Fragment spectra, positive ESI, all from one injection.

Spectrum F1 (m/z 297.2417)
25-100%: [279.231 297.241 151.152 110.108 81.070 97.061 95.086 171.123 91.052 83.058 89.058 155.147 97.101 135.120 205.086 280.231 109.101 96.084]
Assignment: Tentative composition C18H33O3+. Some main peaks are unassigned, so the spectrum may be mixed. Elutes at 6.5 min.

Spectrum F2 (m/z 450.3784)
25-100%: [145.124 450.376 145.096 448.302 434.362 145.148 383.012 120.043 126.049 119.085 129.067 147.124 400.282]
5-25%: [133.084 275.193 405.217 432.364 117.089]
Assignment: Tentative composition C24H52NO6+. Another ion of the same compound would help confirm this. Some main peaks are unassigned, so the spectrum may be mixed. Elutes at 6.6 min.

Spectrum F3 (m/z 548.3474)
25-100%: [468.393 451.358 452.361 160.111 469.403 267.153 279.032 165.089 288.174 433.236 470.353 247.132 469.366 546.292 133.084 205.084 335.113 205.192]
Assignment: Tentative composition C24H54NO10S+. This scan alone may not settle the call. Elutes at 6.4 min.

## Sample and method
Source: Homo sapiens
Mass spectrometer: maXis
Sample: time: week 9; material: skin swab, Foot; method: C18 positive ESI, maXis Q-TOF; clinical group: healthy; treatment: personal products resumed
Project: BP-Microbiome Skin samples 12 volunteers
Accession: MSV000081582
